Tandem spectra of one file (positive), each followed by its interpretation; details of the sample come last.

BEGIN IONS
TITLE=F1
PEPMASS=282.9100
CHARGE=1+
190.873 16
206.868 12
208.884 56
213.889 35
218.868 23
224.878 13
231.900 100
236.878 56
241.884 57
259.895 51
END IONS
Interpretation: Likely inorganic or metal-containing ion. Elutes at 11.9 min.

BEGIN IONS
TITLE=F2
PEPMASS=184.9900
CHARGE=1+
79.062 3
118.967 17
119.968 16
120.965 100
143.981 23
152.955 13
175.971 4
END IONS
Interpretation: Likely inorganic or metal-containing ion. Elutes at 11.5 min.

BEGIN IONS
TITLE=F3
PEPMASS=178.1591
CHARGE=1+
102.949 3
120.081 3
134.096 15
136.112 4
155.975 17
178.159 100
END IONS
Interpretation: C12H20N+; most likely C12H19N as [M+H]+. No structure assigned. Elutes at 11.7 min.
Annotated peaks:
- 120.081 = C8H10N+
- 134.096 = C9H12N+
- 136.112 = C9H14N+
- 178.159 = C12H20N+ precursor
Candidates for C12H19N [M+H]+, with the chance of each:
- 5-ethyl-N-methyl-2-propan-2-ylaniline, CCc1ccc(C(C)C)c(NC)c1, p=0.05
- 1,2-diethyl-4,5,6,7-tetrahydroindole, CCc1cc2c(n1CC)CCCC2, p=0.05
- N-(3-methyl-5-propylcyclopenta-1,4-dien-1-yl)propan-2-imine, CCCC1=CC(C)C=C1N=C(C)C, p=0.04
- other, p=0.86

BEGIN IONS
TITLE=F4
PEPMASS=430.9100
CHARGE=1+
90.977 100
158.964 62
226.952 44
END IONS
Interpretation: Likely inorganic or metal-containing ion. Elutes at 11.8 min.

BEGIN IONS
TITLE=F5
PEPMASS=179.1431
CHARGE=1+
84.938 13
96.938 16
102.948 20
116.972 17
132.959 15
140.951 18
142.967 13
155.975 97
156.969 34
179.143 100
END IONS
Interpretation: Likely inorganic or metal-containing ion. Elutes at 11.8 min.

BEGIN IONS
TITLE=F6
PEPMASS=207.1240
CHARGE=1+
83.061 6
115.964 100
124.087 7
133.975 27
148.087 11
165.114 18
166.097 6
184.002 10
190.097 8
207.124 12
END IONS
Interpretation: Ion formula C10H15N4O+; adduct and structure open. This scan alone may not settle the call. Some main peaks are unassigned, so the spectrum may be mixed. Elutes at 11.8 min.

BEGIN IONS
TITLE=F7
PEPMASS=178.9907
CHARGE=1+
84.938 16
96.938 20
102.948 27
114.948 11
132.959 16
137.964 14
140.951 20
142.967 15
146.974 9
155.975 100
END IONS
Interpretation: Likely inorganic or metal-containing ion. Elutes at 11.8 min.

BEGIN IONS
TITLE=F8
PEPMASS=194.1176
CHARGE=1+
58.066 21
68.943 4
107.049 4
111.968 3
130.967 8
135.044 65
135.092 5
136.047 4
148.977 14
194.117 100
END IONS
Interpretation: C11H16NO2+; most likely C11H15NO2 as [M+H]+. No structure assigned. This scan alone may not settle the call. Elutes at 11.8 min.
Annotated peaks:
- 58.066 = C3H8N+
- 107.049 = C7H7O+
- 135.044 = C8H7O2+
- 194.117 = C11H16NO2+ precursor
Candidates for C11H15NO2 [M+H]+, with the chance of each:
- Butyl 4-aminobenzoate, CCCCOC(=O)c1ccc(N)cc1, p=0.29
- pentyl pyridine-4-carboxylate, CCCCCOC(=O)c1ccncc1, p=0.04
- other, p=0.67

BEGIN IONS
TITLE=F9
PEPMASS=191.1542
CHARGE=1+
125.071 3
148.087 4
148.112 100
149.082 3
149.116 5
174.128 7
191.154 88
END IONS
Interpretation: C12H19N2+; most likely C12H18N2 as [M+H]+. No structure assigned. Elutes at 11.8 min.
Annotated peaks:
- 148.112 = C10H14N+
- 174.128 = C12H16N+
- 191.154 = C12H19N2+ precursor

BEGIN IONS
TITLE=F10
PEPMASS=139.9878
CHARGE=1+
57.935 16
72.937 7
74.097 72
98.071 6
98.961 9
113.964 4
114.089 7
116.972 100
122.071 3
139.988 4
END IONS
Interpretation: Likely inorganic or metal-containing ion. This scan alone may not settle the call. Elutes at 11.8 min.

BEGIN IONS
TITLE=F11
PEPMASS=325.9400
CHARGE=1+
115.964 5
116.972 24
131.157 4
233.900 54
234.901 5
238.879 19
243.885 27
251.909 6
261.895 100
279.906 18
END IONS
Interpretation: Likely inorganic or metal-containing ion. Elutes at 11.7 min.

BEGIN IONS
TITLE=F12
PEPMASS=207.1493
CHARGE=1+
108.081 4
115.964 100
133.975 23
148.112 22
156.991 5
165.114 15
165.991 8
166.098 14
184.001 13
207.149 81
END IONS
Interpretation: Ion formula probably C12H19N2O+. This scan alone may not settle the call. Some main peaks are unassigned, so the spectrum may be mixed. Elutes at 11.7 min.

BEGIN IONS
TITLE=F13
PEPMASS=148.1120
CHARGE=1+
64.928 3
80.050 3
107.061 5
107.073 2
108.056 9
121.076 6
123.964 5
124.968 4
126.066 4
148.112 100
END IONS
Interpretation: Ion formula probably C10H14N+. Elutes at 11.8 min.

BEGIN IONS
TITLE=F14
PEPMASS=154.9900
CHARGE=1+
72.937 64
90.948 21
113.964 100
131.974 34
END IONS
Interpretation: Likely inorganic or metal-containing ion. Elutes at 11.9 min.

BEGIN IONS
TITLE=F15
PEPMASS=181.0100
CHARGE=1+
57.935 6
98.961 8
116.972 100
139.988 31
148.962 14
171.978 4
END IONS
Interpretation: Likely inorganic or metal-containing ion. Elutes at 11.7 min.

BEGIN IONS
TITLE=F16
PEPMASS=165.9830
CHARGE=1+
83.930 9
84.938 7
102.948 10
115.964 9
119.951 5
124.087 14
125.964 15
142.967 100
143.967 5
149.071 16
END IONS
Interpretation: Likely inorganic or metal-containing ion. This scan alone may not settle the call. Elutes at 11.8 min.

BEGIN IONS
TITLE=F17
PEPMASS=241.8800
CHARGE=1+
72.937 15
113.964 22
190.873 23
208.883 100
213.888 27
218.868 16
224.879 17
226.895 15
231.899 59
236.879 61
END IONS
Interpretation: Likely inorganic or metal-containing ion. Elutes at 11.9 min.

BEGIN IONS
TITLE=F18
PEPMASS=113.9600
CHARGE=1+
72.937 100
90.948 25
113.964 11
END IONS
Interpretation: Likely inorganic or metal-containing ion. Elutes at 11.9 min.

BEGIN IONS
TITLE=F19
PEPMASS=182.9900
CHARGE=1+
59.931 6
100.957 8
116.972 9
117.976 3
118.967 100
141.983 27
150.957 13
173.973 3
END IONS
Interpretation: Likely inorganic or metal-containing ion. Elutes at 11.9 min.

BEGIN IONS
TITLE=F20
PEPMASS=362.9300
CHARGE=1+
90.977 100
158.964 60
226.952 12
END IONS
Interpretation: Reads as salt cluster ion (C2H9O10SNa6+). Elutes at 11.8 min.

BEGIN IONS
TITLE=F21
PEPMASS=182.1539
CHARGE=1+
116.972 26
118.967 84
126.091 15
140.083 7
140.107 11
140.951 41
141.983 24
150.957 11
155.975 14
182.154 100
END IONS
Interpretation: Likely inorganic or metal-containing ion. This scan alone may not settle the call. Elutes at 11.8 min.

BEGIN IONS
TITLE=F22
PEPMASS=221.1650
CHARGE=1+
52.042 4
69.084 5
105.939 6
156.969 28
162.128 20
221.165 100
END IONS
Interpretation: Ion formula probably C13H21N2O+. Elutes at 11.7 min.

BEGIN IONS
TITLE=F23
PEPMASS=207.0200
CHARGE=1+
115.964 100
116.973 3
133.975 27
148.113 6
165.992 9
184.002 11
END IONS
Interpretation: Likely inorganic or metal-containing ion. This scan alone may not settle the call. Elutes at 11.7 min.

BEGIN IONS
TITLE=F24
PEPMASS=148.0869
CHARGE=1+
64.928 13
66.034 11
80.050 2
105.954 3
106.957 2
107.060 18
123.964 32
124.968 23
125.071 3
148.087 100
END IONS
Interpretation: Ion formula C8H10N3+; adduct and structure open. Elutes at 11.8 min.

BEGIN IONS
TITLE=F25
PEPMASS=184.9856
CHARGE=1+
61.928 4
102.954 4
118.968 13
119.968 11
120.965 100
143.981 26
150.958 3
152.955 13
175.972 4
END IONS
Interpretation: Likely inorganic or metal-containing ion. Elutes at 11.7 min.

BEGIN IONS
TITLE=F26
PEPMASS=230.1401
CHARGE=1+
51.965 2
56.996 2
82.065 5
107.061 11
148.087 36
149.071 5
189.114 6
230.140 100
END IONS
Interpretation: Ion formula probably C12H16N5+. Elutes at 11.8 min.
Annotated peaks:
- 82.065 = C5H8N+
- 107.061 = C6H7N2+
- 148.087 = C8H10N3+
- 189.114 = C10H13N4+
- 230.140 = C12H16N5+ precursor

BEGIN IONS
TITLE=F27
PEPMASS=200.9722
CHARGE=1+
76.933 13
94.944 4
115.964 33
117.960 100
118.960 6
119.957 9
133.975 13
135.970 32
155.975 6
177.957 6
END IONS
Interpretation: Likely inorganic or metal-containing ion. Elutes at 11.8 min.

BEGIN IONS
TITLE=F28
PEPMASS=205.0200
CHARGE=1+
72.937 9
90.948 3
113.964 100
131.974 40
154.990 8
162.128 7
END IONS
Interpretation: Likely inorganic or metal-containing ion. Elutes at 11.8 min.

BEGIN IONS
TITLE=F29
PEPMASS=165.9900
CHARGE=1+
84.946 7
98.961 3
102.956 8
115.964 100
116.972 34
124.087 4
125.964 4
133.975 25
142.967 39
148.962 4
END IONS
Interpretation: Likely inorganic or metal-containing ion. Elutes at 11.9 min.

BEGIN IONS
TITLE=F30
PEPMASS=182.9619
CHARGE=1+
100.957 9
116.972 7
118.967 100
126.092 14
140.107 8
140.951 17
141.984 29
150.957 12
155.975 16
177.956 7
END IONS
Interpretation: Likely inorganic or metal-containing ion. Elutes at 11.8 min.

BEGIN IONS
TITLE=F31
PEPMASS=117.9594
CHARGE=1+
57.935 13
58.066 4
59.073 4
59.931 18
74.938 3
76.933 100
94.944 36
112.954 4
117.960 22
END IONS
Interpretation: Likely inorganic or metal-containing ion. Elutes at 11.9 min.

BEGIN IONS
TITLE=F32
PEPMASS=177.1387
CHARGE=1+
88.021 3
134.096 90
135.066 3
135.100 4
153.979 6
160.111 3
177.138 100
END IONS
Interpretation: C11H17N2+; most likely C11H16N2 as [M+H]+. No structure assigned. This scan alone may not settle the call. Elutes at 11.7 min.
Annotated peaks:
- 134.096 = C9H12N+
- 177.138 = C11H17N2+ precursor
Candidates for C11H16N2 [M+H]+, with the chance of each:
- 1-(3-Methylphenyl)piperazine, Cc1cccc(N2CCNCC2)c1, p=0.15
- 1-(4-methylphenyl)piperazine, Cc1ccc(N2CCNCC2)cc1, p=0.06
- other, p=0.79

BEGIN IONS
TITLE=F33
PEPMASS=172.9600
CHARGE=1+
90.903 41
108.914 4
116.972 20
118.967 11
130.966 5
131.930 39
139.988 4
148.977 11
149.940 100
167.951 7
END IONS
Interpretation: Likely inorganic or metal-containing ion. Elutes at 11.9 min.

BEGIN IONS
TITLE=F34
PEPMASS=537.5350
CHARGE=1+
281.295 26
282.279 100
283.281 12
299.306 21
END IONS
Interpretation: [M+H]+ of C34H68N2O2; a weak lead is N-[2-(hexadecanoylamino)ethyl]hexadecanamide, CCCCCCCCCCCCCCCC(=O)NCCNC(=O)CCCCCCCCCCCCCCC or something close to it. Elutes at 11.5 min.
Annotated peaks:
- 281.295 = C18H37N2+
- 282.279 = C18H36NO+
- 299.306 = C18H39N2O+
Candidates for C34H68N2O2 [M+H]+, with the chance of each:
- N-[2-(hexadecanoylamino)ethyl]hexadecanamide, CCCCCCCCCCCCCCCC(=O)NCCNC(=O)CCCCCCCCCCCCCCC, p=0.68
- other, p=0.32

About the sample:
Species: Rattus norvegicus
Instrument: Q Exactive
Study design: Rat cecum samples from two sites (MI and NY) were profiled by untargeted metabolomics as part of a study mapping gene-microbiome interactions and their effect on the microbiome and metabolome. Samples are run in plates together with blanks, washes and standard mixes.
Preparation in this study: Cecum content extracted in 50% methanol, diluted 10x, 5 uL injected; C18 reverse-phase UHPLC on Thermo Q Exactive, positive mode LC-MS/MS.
Setting: site MI
Extract: 50% MeOH
Material: cecum
Method: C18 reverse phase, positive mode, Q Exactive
Project: CMI - SEED - Cecum Metabolomics
